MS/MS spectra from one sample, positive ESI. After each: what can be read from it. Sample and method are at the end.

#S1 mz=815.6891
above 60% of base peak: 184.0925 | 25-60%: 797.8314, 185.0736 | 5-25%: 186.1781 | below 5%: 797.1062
Ion formula probably C47H94N2O6P+. The selected precursor is its M+2 isotope peak. Retention 23.5 min.

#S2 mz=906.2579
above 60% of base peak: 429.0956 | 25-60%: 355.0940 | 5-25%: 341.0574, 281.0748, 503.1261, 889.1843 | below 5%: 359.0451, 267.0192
Likely siloxane background ion. Retention 24.1 min.

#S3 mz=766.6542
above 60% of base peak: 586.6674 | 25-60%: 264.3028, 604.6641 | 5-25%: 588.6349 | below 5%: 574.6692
Composition C46H88NO7+; not identified further. This scan alone may not settle the call. Retention 23.5 min.

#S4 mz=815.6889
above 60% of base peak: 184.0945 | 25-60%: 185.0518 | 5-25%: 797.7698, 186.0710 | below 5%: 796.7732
Ion formula probably C47H94N2O6P+. The selected precursor is its M+2 isotope peak. Retention 23.1 min.

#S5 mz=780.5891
above 60% of base peak: 420.3833 [C27H50NO2+] | 5-25%: 361.3792, 762.7230
Tentatively the lipid PE 40:3 (C45H84NO8P, [M+H-H2O]+). Retention 23.1 min.

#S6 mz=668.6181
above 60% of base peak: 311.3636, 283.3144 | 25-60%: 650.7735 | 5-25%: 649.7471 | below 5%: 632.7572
Ion formula probably C41H82NO5+. Much of the strong signal is not assigned to this ion. Retention 23.9 min.

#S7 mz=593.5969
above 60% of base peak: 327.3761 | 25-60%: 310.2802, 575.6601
Ion formula probably C38H77N2O2+. This scan alone may not settle the call. Retention 23.9 min.

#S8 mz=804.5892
above 60% of base peak: 420.3235 [C22H47NO4P+] | 25-60%: 385.2924 | 5-25%: 786.5951, 184.1027, 760.6306
Composition C47H83NO7P+; not identified further. Class: Glycerophospholipids. This scan alone may not settle the call. Retention 22.8 min.

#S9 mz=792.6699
above 60% of base peak: 264.2685 [C18H34N+] | 5-25%: 252.2690 [C17H34N+], 282.2792 [C18H36NO+], 265.2721 | below 5%: 614.6241 [C42H80NO+ (C6H10O6 lost)]
Likely the lipid HexCer 42:2;O2 (C48H91NO8, [M+H-H2O]+). Retention 23.5 min.

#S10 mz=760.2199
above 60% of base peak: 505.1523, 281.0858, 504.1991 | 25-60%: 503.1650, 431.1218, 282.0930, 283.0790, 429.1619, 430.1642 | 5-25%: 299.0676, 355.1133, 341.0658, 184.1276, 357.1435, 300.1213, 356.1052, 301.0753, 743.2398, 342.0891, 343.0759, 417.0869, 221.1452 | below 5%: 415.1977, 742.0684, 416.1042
Likely siloxane background ion. This scan alone may not settle the call. Retention 22.7 min.

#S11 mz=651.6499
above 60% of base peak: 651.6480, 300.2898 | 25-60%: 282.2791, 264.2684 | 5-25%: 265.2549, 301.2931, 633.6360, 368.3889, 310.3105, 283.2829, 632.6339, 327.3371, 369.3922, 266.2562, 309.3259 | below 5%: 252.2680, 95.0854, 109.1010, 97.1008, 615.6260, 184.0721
Likely inorganic or metal-containing ion. This scan alone may not settle the call. Retention 24.0 min.

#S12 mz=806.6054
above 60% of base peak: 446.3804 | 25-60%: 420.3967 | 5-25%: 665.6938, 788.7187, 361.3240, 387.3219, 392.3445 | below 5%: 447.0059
Composition C47H85NO7P+; not identified further. This scan alone may not settle the call. Retention 23.1 min.

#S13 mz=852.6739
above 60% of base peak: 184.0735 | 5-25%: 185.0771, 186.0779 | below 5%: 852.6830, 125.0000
Likely the lipid PC O-42:5 (C50H92NO7P, [M+H]+). The selected precursor is its M+2 isotope peak. Retention 22.9 min.

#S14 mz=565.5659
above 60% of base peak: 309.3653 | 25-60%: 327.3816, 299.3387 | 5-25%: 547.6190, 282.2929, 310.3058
Composition C36H73N2O2+; not identified further. This scan alone may not settle the call. Much of the strong signal is not assigned to this ion. Retention 22.8 min.

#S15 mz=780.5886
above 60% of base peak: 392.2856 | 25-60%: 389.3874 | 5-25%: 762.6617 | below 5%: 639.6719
Composition C45H83NO7P+; not identified further. This scan alone may not settle the call. Retention 22.8 min.

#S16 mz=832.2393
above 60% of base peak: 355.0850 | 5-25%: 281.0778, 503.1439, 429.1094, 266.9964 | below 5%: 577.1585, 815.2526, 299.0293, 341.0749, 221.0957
Likely siloxane background ion. This scan alone may not settle the call. Retention 23.5 min.

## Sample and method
Source: Homo sapiens
Acquired on: LTQ Velos ETD
Material: blood plasma
Method: LC-MS/MS lipidomics positive mode
Clinical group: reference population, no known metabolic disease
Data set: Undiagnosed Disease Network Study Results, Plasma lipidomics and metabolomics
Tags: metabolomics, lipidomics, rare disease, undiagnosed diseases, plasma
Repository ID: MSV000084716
